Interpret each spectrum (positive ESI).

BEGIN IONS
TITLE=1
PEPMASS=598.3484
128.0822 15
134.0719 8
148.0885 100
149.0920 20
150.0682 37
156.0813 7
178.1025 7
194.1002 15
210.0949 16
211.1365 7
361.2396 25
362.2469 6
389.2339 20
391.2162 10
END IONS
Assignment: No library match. No confident formula. Low-mass fragments fit 156.0813 C11H10N+, 128.0822 C5H10N3O+. Observed at 28 s.

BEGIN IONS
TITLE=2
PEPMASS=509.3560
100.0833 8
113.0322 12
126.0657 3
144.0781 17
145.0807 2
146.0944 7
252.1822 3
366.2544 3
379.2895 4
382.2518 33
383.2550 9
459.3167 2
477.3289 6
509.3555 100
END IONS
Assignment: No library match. No confident formula. Mass differences fit CH4O to 477.3289. Low-mass fragments fit 126.0657 C5H8N3O+. Observed at 40 s.

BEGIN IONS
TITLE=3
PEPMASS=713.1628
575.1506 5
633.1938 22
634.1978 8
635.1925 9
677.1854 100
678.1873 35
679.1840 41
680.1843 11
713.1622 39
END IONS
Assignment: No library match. No confident formula. Mass differences fit HCl to 677.1854, HPO3 to 633.1938. Observed at 87 s.

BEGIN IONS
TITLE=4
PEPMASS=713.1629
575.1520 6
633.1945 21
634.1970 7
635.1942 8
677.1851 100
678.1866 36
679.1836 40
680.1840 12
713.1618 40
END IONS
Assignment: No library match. No confident formula. Mass differences fit HCl to 677.1851, HPO3 to 633.1945. Observed at 89 s.

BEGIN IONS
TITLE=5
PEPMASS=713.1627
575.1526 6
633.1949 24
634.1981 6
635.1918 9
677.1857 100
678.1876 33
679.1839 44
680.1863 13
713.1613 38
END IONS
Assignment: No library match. No confident formula. Mass differences fit HCl to 677.1857, HPO3 to 633.1949. Observed at 91 s.

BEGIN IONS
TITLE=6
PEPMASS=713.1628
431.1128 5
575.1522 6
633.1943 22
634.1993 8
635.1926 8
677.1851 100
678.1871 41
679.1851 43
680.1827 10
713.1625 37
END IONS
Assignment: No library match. No confident formula. Mass differences fit HCl to 677.1851, HPO3 to 633.1943. Observed at 92 s.

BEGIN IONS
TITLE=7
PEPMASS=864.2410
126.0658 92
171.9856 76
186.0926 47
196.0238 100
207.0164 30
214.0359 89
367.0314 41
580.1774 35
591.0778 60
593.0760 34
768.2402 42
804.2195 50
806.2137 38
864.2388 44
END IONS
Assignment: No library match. No confident formula. Mass differences fit C2H4O2 to 804.2195. Low-mass fragments fit 126.0658 C5H8N3O+. Observed at 119 s.

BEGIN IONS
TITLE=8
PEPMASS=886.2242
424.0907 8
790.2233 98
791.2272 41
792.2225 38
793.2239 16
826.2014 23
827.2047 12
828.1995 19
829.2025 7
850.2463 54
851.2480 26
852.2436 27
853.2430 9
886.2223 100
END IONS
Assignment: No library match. No confident formula. Mass differences fit HCl to 850.2463, C2H4O2 to 826.2014. Observed at 120 s.

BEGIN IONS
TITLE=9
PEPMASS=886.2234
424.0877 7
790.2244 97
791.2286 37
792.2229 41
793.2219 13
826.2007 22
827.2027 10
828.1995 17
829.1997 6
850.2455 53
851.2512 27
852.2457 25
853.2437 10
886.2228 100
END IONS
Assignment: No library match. No confident formula. Mass differences fit HCl to 850.2455, C2H4O2 to 826.2007. Observed at 121 s.

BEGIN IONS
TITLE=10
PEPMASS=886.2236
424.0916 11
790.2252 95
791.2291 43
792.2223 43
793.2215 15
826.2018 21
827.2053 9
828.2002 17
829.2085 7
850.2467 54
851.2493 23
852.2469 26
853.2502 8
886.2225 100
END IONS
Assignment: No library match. No confident formula. Mass differences fit HCl to 850.2467, C2H4O2 to 826.2018. Observed at 123 s.

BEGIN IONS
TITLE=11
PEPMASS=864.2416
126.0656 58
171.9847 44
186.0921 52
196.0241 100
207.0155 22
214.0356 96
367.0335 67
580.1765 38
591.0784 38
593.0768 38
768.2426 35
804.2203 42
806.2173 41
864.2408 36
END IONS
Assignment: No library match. No confident formula. Mass differences fit C2H4O2 to 804.2203. Observed at 123 s.

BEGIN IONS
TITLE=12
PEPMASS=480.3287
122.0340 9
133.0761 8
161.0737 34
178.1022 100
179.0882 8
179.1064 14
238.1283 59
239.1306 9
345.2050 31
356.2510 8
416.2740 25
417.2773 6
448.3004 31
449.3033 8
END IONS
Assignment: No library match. No confident formula. Mass differences fit CH4O to 448.3004. Low-mass fragments fit 133.0761 C8H9N2+. Observed at 133 s.

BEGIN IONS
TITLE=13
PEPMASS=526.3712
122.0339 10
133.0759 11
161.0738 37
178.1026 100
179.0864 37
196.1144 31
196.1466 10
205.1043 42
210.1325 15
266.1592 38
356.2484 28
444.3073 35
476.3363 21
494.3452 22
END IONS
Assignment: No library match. No confident formula. Mass differences fit CH4O to 494.3452. Low-mass fragments fit 133.0759 C8H9N2+. Observed at 158 s.

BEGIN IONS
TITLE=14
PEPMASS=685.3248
276.1103 12 C14H16N2O4+•
559.3246 28
565.2415 15 C30H35N3O8+•
603.3169 20 C34H43N4O6+ (C4H2O2 lost)
607.2887 73 C33H41N3O8+•
608.2924 37
621.2399 18
623.2383 20
625.2638 14 C35H37N4O7+ (C3H8O lost)
635.2839 11 C37H39N4O6+ (CH6O2 lost)
667.3118 100 C38H43N4O7+ (H2O lost)
668.3184 38 C38H44N4O7+•
669.3226 11
685.3222 67 C38H45N4O8+ (precursor)
END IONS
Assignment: Ion formula probably C38H45N4O8+. Observed at 158 s.

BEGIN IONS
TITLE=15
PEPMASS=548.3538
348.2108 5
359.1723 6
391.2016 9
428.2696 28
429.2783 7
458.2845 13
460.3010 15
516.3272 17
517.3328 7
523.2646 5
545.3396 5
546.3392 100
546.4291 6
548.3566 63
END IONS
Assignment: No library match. Tentative formulas, best first: C28H55NO5PS+, score 0.09. Mass differences fit CH4O to 516.3272. Observed at 161 s.

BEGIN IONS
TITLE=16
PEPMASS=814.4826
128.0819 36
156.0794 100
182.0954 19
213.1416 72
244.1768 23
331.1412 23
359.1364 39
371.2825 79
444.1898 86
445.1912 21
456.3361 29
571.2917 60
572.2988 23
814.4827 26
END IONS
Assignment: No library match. No confident formula. Low-mass fragments fit 128.0819 C5H10N3O+. Observed at 163 s.

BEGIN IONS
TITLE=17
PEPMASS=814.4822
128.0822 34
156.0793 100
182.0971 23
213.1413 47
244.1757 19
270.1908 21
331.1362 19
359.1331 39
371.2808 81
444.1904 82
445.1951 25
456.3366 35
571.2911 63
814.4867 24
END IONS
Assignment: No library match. No confident formula. Low-mass fragments fit 128.0822 C5H10N3O+. Observed at 164 s.

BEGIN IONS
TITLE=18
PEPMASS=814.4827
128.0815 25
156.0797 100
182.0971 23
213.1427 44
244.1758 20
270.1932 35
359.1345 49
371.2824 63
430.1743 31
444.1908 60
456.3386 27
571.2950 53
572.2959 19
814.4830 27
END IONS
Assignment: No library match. No confident formula. Low-mass fragments fit 128.0815 C5H10N3O+. Observed at 167 s.

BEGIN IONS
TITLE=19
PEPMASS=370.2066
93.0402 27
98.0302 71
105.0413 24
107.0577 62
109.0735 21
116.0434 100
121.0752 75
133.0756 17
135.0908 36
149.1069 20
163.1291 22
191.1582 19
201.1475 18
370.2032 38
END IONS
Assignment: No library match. No confident formula. Low-mass fragments fit 149.1069 C9H13N2+, 133.0756 C8H9N2+. Observed at 180 s.

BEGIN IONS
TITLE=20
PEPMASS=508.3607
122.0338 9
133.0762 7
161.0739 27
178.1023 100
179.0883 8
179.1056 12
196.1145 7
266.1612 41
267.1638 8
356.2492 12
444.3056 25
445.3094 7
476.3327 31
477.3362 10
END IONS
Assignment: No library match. No confident formula. Mass differences fit CH4O to 476.3327. Low-mass fragments fit 133.0762 C8H9N2+. Observed at 195 s.

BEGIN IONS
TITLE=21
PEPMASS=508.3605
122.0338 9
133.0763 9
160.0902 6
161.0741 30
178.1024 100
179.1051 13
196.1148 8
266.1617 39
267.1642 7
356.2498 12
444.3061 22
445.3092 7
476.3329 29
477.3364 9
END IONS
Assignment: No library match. No confident formula. Mass differences fit CH4O to 476.3329. Low-mass fragments fit 133.0763 C8H9N2+. Observed at 201 s.

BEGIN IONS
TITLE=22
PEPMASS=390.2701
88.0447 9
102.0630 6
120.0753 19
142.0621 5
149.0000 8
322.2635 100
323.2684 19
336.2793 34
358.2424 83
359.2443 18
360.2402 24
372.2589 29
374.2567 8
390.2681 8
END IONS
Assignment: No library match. No confident formula. Mass differences fit H2O to 372.2589, CH4O to 358.2424. Observed at 209 s.

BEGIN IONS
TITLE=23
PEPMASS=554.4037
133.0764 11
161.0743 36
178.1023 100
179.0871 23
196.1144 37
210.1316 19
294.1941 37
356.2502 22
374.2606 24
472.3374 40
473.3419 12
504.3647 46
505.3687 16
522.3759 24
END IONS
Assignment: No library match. No confident formula. Mass differences fit CH4O to 522.3759. Low-mass fragments fit 133.0764 C8H9N2+. Observed at 212 s.

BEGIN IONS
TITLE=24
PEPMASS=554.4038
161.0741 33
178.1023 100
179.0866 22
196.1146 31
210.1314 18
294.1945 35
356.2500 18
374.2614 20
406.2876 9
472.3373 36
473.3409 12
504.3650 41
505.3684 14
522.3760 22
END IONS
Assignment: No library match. No confident formula. Mass differences fit CH4O to 522.3760. Observed at 213 s.

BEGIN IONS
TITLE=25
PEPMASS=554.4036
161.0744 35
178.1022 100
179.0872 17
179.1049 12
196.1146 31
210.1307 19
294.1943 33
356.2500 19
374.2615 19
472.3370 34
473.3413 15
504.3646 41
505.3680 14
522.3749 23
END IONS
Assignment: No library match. No confident formula. Mass differences fit CH4O to 522.3749. Observed at 217 s.

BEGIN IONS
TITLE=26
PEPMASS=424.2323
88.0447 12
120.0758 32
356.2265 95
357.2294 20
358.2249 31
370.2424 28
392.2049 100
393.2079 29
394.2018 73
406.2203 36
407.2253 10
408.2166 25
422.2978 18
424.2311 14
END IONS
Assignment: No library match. No confident formula. Mass differences fit H2O to 406.2203, CH4O to 392.2049. Observed at 220 s.

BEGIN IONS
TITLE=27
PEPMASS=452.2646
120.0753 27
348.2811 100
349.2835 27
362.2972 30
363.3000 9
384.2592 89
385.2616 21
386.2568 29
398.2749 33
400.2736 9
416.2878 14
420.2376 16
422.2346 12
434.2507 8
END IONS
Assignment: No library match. No confident formula. Mass differences fit CH4O to 420.2376, HCl to 416.2878. Observed at 226 s.

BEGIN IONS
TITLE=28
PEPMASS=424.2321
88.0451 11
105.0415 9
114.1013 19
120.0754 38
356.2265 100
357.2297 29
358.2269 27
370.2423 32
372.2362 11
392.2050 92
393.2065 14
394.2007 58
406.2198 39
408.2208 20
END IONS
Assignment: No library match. No confident formula. Mass differences fit H2O to 406.2198, CH4O to 392.2050. Observed at 227 s.

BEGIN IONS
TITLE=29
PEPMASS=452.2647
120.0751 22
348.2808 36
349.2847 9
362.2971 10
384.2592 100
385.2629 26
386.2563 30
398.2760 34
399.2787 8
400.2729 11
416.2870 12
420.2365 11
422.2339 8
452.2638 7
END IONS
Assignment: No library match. No confident formula. Mass differences fit CH4O to 420.2365, HCl to 416.2870. Observed at 228 s.

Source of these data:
Source: Moorena bouillonii
Instrument: impact HD
Shrimp association: shrimp
Extract: dichloromethane-methanol (2:1)
Material: cyanobacterial biomass
Setting: Guam
Latitude and longitude as deposited: 13.27 N, 144.66 E
Dataset: Moorena bouillonii extracts
Accession: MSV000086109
